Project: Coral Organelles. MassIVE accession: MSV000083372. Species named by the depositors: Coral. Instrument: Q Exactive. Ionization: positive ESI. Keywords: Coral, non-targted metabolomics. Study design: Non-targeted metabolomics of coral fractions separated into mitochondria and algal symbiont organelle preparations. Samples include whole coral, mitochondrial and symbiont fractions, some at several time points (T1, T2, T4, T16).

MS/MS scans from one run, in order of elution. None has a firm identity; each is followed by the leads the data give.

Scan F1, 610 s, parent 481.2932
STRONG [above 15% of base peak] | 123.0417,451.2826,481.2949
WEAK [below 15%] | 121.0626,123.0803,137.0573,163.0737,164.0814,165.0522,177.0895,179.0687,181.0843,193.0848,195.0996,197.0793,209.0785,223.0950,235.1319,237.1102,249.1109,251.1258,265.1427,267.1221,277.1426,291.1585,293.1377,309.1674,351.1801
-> Precursor loses CH2O to 451.2826.

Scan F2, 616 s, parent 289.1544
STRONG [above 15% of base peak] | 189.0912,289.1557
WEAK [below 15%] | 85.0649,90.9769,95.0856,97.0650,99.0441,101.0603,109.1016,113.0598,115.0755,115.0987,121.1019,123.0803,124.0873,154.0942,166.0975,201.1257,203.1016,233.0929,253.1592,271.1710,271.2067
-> Ion formula C12H27NaO4P+; adduct and structure open. Another ion of the same compound would help confirm this.

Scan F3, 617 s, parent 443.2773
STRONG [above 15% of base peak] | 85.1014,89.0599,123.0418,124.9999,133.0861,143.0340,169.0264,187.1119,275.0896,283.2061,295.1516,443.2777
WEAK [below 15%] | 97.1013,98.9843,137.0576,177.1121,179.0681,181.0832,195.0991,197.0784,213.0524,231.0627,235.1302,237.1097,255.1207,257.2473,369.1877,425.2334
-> Likely formula C20H43O8P ([M+H]+, ion C20H44O8P+). Estimated probability 0.75.
Peak formulas, by exact mass: 443.2777 precursor; 275.0896 C8H20O8P+; 257.2473 C16H33O2+; 231.0627 C6H16O7P+; 213.0524 C6H14O6P+; 187.1119 C13H15O+; 177.1121 C8H17O4+; 169.0264 C4H10O5P+; 143.0340 C6H7O4+; 133.0861 C6H13O3+; 124.9999 C2H6O4P+; 98.9843 H4O4P+; 97.1013 C7H13+; 89.0599 C4H9O2+; 85.1014 C6H13+
Chance of each structure for C20H43O8P [M+H]+: CCCCCCCCCCCCOCCOCCOCCOCCOP(=O)(O)O, p=0.44; bis[2-(2-hexoxyethoxy)ethyl] hydrogen phosphate, CCCCCCOCCOCCOP(=O)(O)OCCOCCOCCCCCC, p=0.17; something else, p=0.39

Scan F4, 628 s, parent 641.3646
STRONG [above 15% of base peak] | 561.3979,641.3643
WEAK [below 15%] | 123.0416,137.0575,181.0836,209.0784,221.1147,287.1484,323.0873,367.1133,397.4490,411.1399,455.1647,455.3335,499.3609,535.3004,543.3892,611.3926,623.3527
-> Precursor loses H2O to 623.3527, HPO3 to 561.3979. Ranked ion formulas (unconfirmed): C28H59NaO12P+ (89% of fragment height).

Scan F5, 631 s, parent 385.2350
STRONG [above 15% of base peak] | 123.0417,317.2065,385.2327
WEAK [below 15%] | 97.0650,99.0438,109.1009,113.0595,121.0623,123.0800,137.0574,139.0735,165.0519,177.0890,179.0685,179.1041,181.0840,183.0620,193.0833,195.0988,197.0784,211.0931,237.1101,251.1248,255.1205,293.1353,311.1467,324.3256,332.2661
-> Small ions: 113.0595 C6H9O2+, 109.1009 C8H13+, 99.0438 C5H7O2+, 97.0650 C6H9O+.

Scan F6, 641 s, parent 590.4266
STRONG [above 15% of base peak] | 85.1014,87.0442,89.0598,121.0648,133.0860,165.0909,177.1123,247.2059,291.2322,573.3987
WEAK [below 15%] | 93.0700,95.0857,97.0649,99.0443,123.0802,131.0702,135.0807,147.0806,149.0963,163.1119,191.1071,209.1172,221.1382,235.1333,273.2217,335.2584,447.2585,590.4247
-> [M+NH4]+ of C31H56O9; a weak lead is CCCCCCCCCc1ccc(OCCOCCOCCOCCOCCOCCOCCOCCO)cc1 or something close to it. Likely class: Phenol ethers. Estimated probability 0.52.
Peak formulas, by exact mass: 590.4247 precursor; 573.3987 C31H57O9+ (NH3 lost); 447.2585 C22H39O9+; 291.2322 C19H31O2+; 273.2217 C19H29O+; 247.2059 C17H27O+; 209.1172 C12H17O3+; 191.1071 C12H15O2+; 165.0909 C10H13O2+; 163.1119 C11H15O+; 149.0963 C10H13O+; 147.0806 C10H11O+; 135.0807 C9H11O+; 131.0702 C6H11O3+; 121.0648 C8H9O+; 93.0700 C7H9+; 87.0442 C4H7O2+; 85.1014 C6H13+
Chance of each structure for C31H56O9 [M+NH4]+: CCCCCCCCCc1ccc(OCCOCCOCCOCCOCCOCCOCCOCCO)cc1, p=0.30; CCCCCCC(C)(C)c1ccc(OCCOCCOCCOCCOCCOCCOCCOCCO)cc1, p=0.20; something else, p=0.50

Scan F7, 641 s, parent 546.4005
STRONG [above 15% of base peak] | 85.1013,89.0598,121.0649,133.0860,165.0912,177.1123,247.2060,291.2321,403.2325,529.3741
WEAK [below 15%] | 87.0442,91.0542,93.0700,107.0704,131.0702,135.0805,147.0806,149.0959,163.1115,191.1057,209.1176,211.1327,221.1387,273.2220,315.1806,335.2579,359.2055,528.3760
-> [M+NH4]+ of C29H52O8; a weak lead is CCCCCCCCCc1ccc(OCCOCCOCCOCCOCCOCCOCCO)cc1 or something close to it. Likely class: Benzene and substituted derivatives. Estimated probability 0.52.
Peak formulas, by exact mass: 529.3741 C29H53O8+ (NH3 lost); 403.2325 C20H35O8+; 315.1806 C16H27O6+; 291.2321 C19H31O2+; 247.2060 C17H27O+; 209.1176 C12H17O3+; 165.0912 C10H13O2+; 147.0806 C10H11O+; 131.0702 C6H11O3+; 121.0649 C8H9O+; 87.0442 C4H7O2+; 85.1013 C6H13+
Chance of each structure for C29H52O8 [M+NH4]+: CCCCCCCCCc1ccc(OCCOCCOCCOCCOCCOCCOCCO)cc1, p=0.22; CCCCCCC(C)(C)c1ccc(OCCOCCOCCOCCOCCOCCOCCO)cc1, p=0.18; something else, p=0.60

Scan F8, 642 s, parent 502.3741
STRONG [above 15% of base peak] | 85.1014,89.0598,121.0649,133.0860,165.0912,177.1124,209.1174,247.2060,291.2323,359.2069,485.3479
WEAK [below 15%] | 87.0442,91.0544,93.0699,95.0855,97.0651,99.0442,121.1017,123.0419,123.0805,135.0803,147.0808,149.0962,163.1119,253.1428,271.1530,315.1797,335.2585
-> [M+NH4]+ of C27H48O7; a weak lead is CCCCCCCCCc1ccc(OCCOCCOCCOCCOCCOCCO)cc1 or something close to it. Likely class: Benzene and substituted derivatives. Estimated probability 0.51.
Peak formulas, by exact mass: 485.3479 C27H49O7+ (NH3 lost); 359.2069 C18H31O7+; 247.2060 C17H27O+; 209.1174 C12H17O3+; 165.0912 C10H13O2+; 163.1119 C11H15O+; 149.0962 C10H13O+; 147.0808 C10H11O+; 135.0803 C9H11O+; 121.0649 C8H9O+; 93.0699 C7H9+; 87.0442 C4H7O2+; 85.1014 C6H13+
Chance of each structure for C27H48O7 [M+NH4]+: CCCCCCC(C)(C)c1ccc(OCCOCCOCCOCCOCCOCCO)cc1, p=0.21; CCCCCCCCCc1ccc(OCCOCCOCCOCCOCCOCCO)cc1, p=0.14; something else, p=0.65

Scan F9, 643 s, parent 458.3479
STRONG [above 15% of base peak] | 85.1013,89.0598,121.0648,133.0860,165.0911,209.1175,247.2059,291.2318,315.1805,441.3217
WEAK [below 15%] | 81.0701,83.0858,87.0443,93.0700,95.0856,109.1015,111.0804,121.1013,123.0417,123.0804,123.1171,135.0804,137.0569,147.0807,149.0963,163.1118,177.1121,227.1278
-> [M+NH4]+ of C25H44O6; a weak lead is CCCCCCCCCc1ccc(OCCOCCOCCOCCOCCO)cc1 or something close to it. Likely class: Benzene and substituted derivatives. Estimated probability 0.51.
Peak formulas, by exact mass: 441.3217 C25H45O6+ (NH3 lost); 315.1805 C16H27O6+; 247.2059 C17H27O+; 227.1278 C12H19O4+; 209.1175 C12H17O3+; 165.0911 C10H13O2+; 149.0963 C10H13O+; 147.0807 C10H11O+; 135.0804 C9H11O+; 123.1171 C9H15+; 121.1013 C9H13+; 121.0648 C8H9O+; 109.1015 C8H13+; 95.0856 C7H11+; 93.0700 C7H9+; 85.1013 C6H13+; 83.0858 C6H11+
Chance of each structure for C25H44O6 [M+NH4]+: CCCCCCC(C)(C)c1ccc(OCCOCCOCCOCCOCCO)cc1, p=0.28; CCCCCCCCCc1ccc(OCCOCCOCCOCCOCCO)cc1, p=0.14; something else, p=0.58

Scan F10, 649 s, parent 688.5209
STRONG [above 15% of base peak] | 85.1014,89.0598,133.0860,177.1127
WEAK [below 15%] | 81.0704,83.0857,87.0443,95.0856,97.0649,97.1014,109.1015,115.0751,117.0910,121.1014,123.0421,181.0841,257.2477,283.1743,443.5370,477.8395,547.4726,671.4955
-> [M+NH4]+ of C34H70O12; a weak lead is CCCCCCCCCCCCOCCOCCOCCOCCOCCOCCOCCOCCOCCOCCOCCO or something close to it. Likely class: Organooxygen compounds. Estimated probability 0.50.
Peak formulas, by exact mass: 671.4955 C34H71O12+ (NH3 lost); 257.2477 C16H33O2+; 177.1127 C8H17O4+; 133.0860 C6H13O3+; 121.1014 C9H13+; 117.0910 C6H13O2+; 109.1015 C8H13+; 97.1014 C7H13+; 97.0649 C6H9O+; 95.0856 C7H11+; 89.0598 C4H9O2+; 87.0443 C4H7O2+; 85.1014 C6H13+; 81.0704 C6H9+
Chance of each structure for C34H70O12 [M+NH4]+: CCCCCCCCCCCCOCCOCCOCCOCCOCCOCCOCCOCCOCCOCCOCCO, p=0.50; something else, p=0.50

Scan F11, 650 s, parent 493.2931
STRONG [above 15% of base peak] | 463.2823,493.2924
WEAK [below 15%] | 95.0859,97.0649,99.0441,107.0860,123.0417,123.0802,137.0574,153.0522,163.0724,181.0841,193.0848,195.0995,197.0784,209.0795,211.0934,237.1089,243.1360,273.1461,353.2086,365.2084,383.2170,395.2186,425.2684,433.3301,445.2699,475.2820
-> Ion formula probably C29H42NaO5+. Estimated probability 0.63.
Peak formulas, by exact mass: 493.2924 precursor; 463.2823 C28H40NaO4+ (CH2O lost); 395.2186 C23H32NaO4+ (C6H10O lost); 365.2084 C22H30NaO3+; 353.2086 C21H30NaO3+; 273.1461 C15H22NaO3+; 243.1360 C14H20NaO2+; 197.0784 C8H14NaO4+; 137.0574 C6H10NaO2+

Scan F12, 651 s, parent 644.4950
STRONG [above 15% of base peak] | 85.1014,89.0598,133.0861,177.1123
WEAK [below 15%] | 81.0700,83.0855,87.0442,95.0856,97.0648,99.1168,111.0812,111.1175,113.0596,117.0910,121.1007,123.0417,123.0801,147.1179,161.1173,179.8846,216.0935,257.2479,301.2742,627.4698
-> [M+NH4]+ of C32H66O11; a weak lead is CCCCCCCCCCCCOCCOCCOCCOCCOCCOCCOCCOCCOCCOCCO or something close to it. Likely class: Organooxygen compounds. Estimated probability 0.65.
Peak formulas, by exact mass: 627.4698 C32H67O11+ (NH3 lost); 301.2742 C18H37O3+; 257.2479 C16H33O2+; 177.1123 C8H17O4+; 133.0861 C6H13O3+; 121.1007 C9H13+; 117.0910 C6H13O2+; 113.0596 C6H9O2+; 111.1175 C8H15+; 99.1168 C7H15+; 97.0648 C6H9O+; 95.0856 C7H11+; 89.0598 C4H9O2+; 87.0442 C4H7O2+; 85.1014 C6H13+; 83.0855 C6H11+
Chance of each structure for C32H66O11 [M+NH4]+: CCCCCCCCCCCCOCCOCCOCCOCCOCCOCCOCCOCCOCCOCCO, p=0.65; CC(C)CC(C)CC(CC(C)C)OCCOCCOCCOCCOCCOCCOCCOCCOCCOCCO, p=0.03; something else, p=0.32

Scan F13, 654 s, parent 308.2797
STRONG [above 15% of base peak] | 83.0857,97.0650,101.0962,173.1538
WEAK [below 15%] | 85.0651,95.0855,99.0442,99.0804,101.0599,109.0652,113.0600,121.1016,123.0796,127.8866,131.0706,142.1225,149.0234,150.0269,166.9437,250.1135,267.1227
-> Small ions: 101.0962 C6H13O+, 101.0599 C5H9O2+, 99.0804 C6H11O+, 99.0442 C5H7O2+, 97.0650 C6H9O+, 95.0855 C7H11+, 85.0651 C5H9O+, 83.0857 C6H11+.

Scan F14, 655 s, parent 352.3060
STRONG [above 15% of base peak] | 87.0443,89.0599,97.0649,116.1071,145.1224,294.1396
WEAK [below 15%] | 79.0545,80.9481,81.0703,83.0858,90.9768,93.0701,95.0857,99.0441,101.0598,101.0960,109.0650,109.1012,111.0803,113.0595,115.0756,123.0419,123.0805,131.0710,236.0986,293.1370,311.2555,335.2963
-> Small ions: 145.1224 C8H17O2+, 116.1071 C6H14NO+, 113.0595 C6H9O2+, 109.0650 C7H9O+, 101.0960 C6H13O+, 101.0598 C5H9O2+, 99.0441 C5H7O2+, 97.0649 C6H9O+, 95.0857 C7H11+, 89.0599 C4H9O2+, 87.0443 C4H7O2+, 83.0858 C6H11+, 81.0703 C6H9+. Often a marker: 89.0599 (polyethylene glycol unit); isomers are possible.

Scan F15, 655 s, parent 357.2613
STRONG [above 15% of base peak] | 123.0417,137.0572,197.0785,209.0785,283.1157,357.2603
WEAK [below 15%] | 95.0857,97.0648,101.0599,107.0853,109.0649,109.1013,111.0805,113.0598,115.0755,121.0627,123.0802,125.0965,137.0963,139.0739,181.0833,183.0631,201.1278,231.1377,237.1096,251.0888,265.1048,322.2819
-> Small ions: 137.0963 C9H13O+, 125.0965 C8H13O+, 115.0755 C6H11O2+, 113.0598 C6H9O2+, 111.0805 C7H11O+, 109.1013 C8H13+, 109.0649 C7H9O+, 107.0853 C8H11+, 101.0599 C5H9O2+, 97.0648 C6H9O+, 95.0857 C7H11+.

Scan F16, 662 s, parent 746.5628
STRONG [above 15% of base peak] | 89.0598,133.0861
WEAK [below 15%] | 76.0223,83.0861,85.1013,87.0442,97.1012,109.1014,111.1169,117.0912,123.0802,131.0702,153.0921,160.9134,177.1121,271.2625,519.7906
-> Likely formula C37H76O13 ([M+NH4]+, ion C37H80NO13+). Estimated probability 0.75.
Peak formulas, by exact mass: 271.2625 C17H35O2+; 177.1121 C8H17O4+; 153.0921 C9H13O2+; 133.0861 C6H13O3+; 131.0702 C6H11O3+; 117.0912 C6H13O2+; 111.1169 C8H15+; 109.1014 C8H13+; 97.1012 C7H13+; 89.0598 C4H9O2+; 87.0442 C4H7O2+; 85.1013 C6H13+; 83.0861 C6H11+
Chance of each structure for C37H76O13 [M+NH4]+: CCCCCCCCCCCCCOCCOCCOCCOCCOCCOCCOCCOCCOCCOCCOCCOCCO, p=0.37; CC(C)CCCCCCCCCCOCCOCCOCCOCCOCCOCCOCCOCCOCCOCCOCCOCCO, p=0.04; something else, p=0.59

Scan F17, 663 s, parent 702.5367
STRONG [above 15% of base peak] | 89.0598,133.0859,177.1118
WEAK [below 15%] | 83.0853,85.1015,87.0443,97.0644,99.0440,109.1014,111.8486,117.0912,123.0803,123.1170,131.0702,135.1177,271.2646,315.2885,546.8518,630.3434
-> Likely formula C35H72O12 ([M+NH4]+, ion C35H76NO12+). Estimated probability 0.77.
Peak formulas, by exact mass: 177.1118 C8H17O4+; 135.1177 C10H15+; 133.0859 C6H13O3+; 131.0702 C6H11O3+; 123.1170 C9H15+; 117.0912 C6H13O2+; 109.1014 C8H13+; 99.0440 C5H7O2+; 97.0644 C6H9O+; 89.0598 C4H9O2+; 87.0443 C4H7O2+; 85.1015 C6H13+; 83.0853 C6H11+
Chance of each structure for C35H72O12 [M+NH4]+: CCCCCCCCCCCCCOCCOCCOCCOCCOCCOCCOCCOCCOCCOCCOCCO, p=0.47; CC(C)CCCCCCCCCCOCCOCCOCCOCCOCCOCCOCCOCCOCCOCCOCCO, p=0.04; something else, p=0.49

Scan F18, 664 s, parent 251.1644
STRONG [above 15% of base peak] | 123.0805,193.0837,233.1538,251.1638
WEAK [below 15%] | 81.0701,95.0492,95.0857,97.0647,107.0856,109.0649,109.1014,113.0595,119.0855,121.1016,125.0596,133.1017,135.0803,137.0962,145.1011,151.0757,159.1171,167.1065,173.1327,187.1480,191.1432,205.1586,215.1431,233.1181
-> Ion formula C15H23O3+; adduct and structure open. Another ion of the same compound would help confirm this.

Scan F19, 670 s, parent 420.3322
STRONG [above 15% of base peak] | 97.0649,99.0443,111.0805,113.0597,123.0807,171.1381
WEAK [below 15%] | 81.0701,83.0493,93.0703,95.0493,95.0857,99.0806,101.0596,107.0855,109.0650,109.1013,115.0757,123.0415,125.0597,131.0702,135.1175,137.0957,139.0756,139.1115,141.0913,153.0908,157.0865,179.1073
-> Ranked ion formulas (unconfirmed): C22H46NO6+ (97% of fragment height). Top candidate: [M+NH4]+ of C22H42O6. If C22H46NO6+: assigned ions: 171.1381 C10H19O2+, 157.0865 C8H13O3+, 153.0908 C9H13O2+, 141.0913 C8H13O2+, 139.0756 C8H11O2+, 137.0957 C9H13O+, 131.0702 C6H11O3+, 125.0597 C7H9O2+, 115.0757 C6H11O2+, 113.0597 C6H9O2+, 111.0805 C7H11O+, 109.1013 C8H13+, 109.0650 C7H9O+, 101.0596 C5H9O2+, 99.0806 C6H11O+, 99.0443 C5H7O2+, 97.0649 C6H9O+, 95.0857 C7H11+, 95.0493 C6H7O+, 93.0703 C7H9+, 81.0701 C6H9+.
